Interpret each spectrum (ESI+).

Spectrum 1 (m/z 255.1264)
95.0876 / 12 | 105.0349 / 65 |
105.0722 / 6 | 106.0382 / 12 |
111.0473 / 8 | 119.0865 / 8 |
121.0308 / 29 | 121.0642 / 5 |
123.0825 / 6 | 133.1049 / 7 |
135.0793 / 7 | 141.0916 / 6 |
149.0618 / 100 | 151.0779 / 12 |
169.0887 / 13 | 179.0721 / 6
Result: Tentatively 2-[2-(2-hydroxyethoxy)ethoxy]ethyl benzoate, O=C(OCCOCCOCCO)c1ccccc1 (C13H18O5, [M+H]+). A better scan would help confirm this. Confidence 0.64. RT 4.0 min.
Structure candidates for C13H18O5 [M+H]+, most likely first: 2-[2-(2-hydroxyethoxy)ethoxy]ethyl benzoate, O=C(OCCOCCOCCO)c1ccccc1, p=0.64; something else, p=0.36
Annotated peaks: 95.0876: C7H11+; 105.0349: C7H5O+; 105.0722: C8H9+; 119.0865: C9H11+; 121.0642: C8H9O+; 123.0825: C8H11O+; 135.0793: C9H11O+; 141.0916: C8H13O2+; 149.0618: C9H9O2+; 179.0721: C10H11O3+ loss of C3H8O2

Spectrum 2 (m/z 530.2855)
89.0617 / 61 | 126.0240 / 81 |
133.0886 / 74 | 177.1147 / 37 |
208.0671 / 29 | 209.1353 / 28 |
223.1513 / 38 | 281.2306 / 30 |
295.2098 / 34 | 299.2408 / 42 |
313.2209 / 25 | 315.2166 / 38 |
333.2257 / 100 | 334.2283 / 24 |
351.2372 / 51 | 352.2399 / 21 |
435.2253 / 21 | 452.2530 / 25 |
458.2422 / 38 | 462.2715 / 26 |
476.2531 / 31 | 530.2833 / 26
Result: Likely formula C26H43NO8S ([M+H]+, ion C26H44NO8S+). A better scan would help confirm this. Confidence 0.84. RT 4.0 min.
Annotated peaks: 89.0617: C4H9O2+; 126.0240: C2H8NO3S+; 208.0671: C7H14NO4S+; 435.2253: C24H35O5S+ loss of C2H9NO3; 452.2530: C24H38NO5S+ loss of C2H6O3; 458.2422: C26H36NO4S+ loss of H8O4; 476.2531: C26H38NO5S+ loss of 3 H2O; 530.2833: C26H44NO8S+ precursor

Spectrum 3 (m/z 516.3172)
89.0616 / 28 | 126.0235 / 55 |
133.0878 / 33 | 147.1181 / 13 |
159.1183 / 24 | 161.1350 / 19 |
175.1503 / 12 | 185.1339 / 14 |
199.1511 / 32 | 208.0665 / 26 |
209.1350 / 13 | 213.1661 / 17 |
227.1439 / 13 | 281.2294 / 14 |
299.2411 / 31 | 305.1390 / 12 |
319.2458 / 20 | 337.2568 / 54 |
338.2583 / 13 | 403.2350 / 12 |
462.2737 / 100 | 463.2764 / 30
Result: Best ion formula, uncertain: C26H46NO9+. A better scan would help confirm this. Confidence 0.66. RT 4.0 min.
Annotated peaks: 89.0616: C4H9O2+; 133.0878: C6H13O3+; 147.1181: C11H15+; 159.1183: C12H15+; 175.1503: C13H19+; 185.1339: C14H17+; 199.1511: C15H19+; 209.1350: C16H17+; 213.1661: C16H21+; 227.1439: C16H19O+; 281.2294: C21H29+; 403.2350: C20H35O8+; 462.2737: C22H40NO9+ loss of C4H6

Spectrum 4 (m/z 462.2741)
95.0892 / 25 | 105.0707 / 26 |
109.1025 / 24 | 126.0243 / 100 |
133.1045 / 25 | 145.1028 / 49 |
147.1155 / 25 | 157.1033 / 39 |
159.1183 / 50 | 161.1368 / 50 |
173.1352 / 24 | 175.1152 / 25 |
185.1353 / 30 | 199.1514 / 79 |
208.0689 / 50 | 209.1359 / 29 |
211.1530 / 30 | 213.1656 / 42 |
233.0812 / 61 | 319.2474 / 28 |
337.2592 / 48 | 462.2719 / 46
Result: Best ion formula, uncertain: C26H40NO4S+. Confidence 0.64. RT 4.0 min.
Annotated peaks: 105.0707: C8H9+; 109.1025: C8H13+; 133.1045: C7H17S+; 145.1028: C11H13+; 147.1155: C11H15+; 159.1183: C12H15+; 161.1368: C9H21S+; 173.1352: C10H21S+; 175.1152: C9H19OS+; 199.1514: C12H23S+; 209.1359: C13H21S+; 211.1530: C13H23S+; 233.0812: C13H13O4+; 319.2474: C21H35S+; 337.2592: C21H37OS+; 462.2719: C26H40NO4S+ precursor

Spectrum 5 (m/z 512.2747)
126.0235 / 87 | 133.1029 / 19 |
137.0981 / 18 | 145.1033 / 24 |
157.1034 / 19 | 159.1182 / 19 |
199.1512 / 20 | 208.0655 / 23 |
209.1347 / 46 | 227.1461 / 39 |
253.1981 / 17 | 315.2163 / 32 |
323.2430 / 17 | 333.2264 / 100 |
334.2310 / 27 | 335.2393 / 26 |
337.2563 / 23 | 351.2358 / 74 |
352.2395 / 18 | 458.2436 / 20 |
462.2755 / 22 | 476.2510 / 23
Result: Best ion formula, uncertain: C26H42NO7S+. A better scan would help confirm this. Confidence 0.82. RT 4.0 min.
Annotated peaks: 126.0235: C2H8NO3S+; 133.1029: C10H13+; 137.0981: C9H13O+; 159.1182: C12H15+; 208.0655: C7H14NO4S+; 476.2510: C26H38NO5S+ loss of 2 H2O

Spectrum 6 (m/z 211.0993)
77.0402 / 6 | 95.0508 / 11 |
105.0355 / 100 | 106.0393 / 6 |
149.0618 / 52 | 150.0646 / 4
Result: [M+H]+ of C11H14O4; a weak lead is 2-(2-Hydroxyethoxy)ethyl benzoate, O=C(OCCOCCO)c1ccccc1 or something close to it. Likely class: Benzene and substituted derivatives. Confidence 0.52. RT 4.0 min.
Structure candidates for C11H14O4 [M+H]+, most likely first: 2-(2-Hydroxyethoxy)ethyl benzoate, O=C(OCCOCCO)c1ccccc1, p=0.41; something else, p=0.59
Annotated peaks: 77.0402: C6H5+; 95.0508: C6H7O+; 105.0355: C7H5O+; 149.0618: C9H9O2+ loss of C2H6O2

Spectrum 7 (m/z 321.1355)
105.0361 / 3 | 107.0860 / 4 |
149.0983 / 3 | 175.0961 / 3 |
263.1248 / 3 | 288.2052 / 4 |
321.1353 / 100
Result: Likely formula C15H22O6 ([M+Na]+, ion C15H22NaO6+). Likely class: Benzene and substituted derivatives. A better scan would help confirm this. Confidence 0.86. RT 4.1 min.
Structure candidates for C15H22O6 [M+Na]+, most likely first: 2-[2-[2-(2-hydroxyethoxy)ethoxy]ethoxy]ethyl benzoate, O=C(OCCOCCOCCOCCO)c1ccccc1, p=0.41; something else, p=0.59
Annotated peaks: 107.0860: C8H11+; 149.0983: C10H13O+; 175.0961: C8H15O4+; 263.1248: C13H20NaO4+ loss of C2H2O2; 321.1353: C15H22NaO6+ precursor

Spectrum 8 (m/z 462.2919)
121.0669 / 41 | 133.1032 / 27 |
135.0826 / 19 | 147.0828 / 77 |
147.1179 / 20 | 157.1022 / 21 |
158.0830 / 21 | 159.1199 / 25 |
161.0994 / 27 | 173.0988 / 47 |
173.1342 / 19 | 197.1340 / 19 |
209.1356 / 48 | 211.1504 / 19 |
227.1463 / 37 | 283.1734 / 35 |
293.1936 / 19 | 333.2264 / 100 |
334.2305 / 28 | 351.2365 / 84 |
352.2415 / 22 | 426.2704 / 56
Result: Best ion formula, uncertain: C26H40NO6+. Likely class: Steroids and steroid derivatives. A better scan would help confirm this. Confidence 0.74. RT 4.1 min.
Annotated peaks: 121.0669: C8H9O+; 133.1032: C10H13+; 135.0826: C9H11O+; 147.0828: C10H11O+; 147.1179: C11H15+; 157.1022: C12H13+; 158.0830: C7H12NO3+; 173.0988: C12H13O+; 173.1342: C13H17+; 197.1340: C15H17+; 209.1356: C16H17+; 211.1504: C16H19+; 227.1463: C16H19O+; 283.1734: C19H23O2+; 293.1936: C14H29O6+; 351.2365: C24H31O2+; 426.2704: C26H36NO4+ loss of 2 H2O

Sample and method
Source: Homo sapiens
Mass spectrometer: maXis
Preparation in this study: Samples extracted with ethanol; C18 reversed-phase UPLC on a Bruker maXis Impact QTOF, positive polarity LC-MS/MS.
Material: feces
Clinical group: healthy late preterm infant
Method: C18 RP-UPLC maXis Impact positive mode
Repository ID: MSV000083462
